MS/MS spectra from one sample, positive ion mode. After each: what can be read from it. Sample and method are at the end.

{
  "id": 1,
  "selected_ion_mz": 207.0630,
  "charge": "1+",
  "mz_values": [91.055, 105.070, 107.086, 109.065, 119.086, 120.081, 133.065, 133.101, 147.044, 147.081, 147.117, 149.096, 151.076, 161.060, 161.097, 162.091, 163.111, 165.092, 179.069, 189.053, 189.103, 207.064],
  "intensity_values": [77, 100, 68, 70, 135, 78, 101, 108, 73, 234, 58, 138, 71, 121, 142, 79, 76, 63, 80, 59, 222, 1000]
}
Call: Precursor loses H2O to 189.053, CO to 179.069. By mass alone: 151.076 C9H11O2+, 109.065 C7H9O+, 107.086 C8H11+, 105.070 C8H9+, 91.055 C7H7+. It comes off at 2.8 min.

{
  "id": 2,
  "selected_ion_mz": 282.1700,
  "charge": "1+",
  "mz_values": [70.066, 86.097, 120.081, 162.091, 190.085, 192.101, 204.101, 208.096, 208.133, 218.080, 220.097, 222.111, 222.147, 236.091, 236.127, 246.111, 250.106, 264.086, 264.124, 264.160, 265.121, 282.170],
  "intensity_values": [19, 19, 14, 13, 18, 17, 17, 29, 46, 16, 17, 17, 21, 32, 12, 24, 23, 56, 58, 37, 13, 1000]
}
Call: The ion is C15H24NO4+. This scan alone may not settle the call. It comes off at 2.8 min.

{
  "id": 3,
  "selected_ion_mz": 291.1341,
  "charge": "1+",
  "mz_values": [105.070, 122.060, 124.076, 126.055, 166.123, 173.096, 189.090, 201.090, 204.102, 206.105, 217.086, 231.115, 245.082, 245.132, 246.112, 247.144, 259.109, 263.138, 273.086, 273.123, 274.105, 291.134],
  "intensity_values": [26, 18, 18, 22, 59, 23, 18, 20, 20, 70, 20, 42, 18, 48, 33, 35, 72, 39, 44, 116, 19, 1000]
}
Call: The ion is C15H19N2O4+. It comes off at 2.8 min.
Assigned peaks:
  105.070: C8H9+
  122.060: C7H8NO+
  124.076: C7H10NO+
  126.055: C6H8NO2+
  166.123: C10H16NO+
  173.096: C12H13O+
  204.102: C12H14NO2+ (loss of C3H5NO2)
  206.105: C11H14N2O2+•
  217.086: C13H13O3+ (loss of C2H6N2O)
  245.082: C14H13O4+ (loss of CH6N2)
  246.112: C14H16NO3+ (loss of CH3NO)
  247.144: C14H19N2O2+ (loss of CO2)
  259.109: C14H15N2O3+ (loss of CH4O)
  291.134: precursor

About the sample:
Source given for the study: dissolved organic matter
Instrument: Q Exactive Plus
Preparation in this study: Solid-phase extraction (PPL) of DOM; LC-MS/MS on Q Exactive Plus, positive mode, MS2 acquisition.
Material: dissolved organic matter, PPL extract
Study: NIOZ data for DOM interlaboratory study
MassIVE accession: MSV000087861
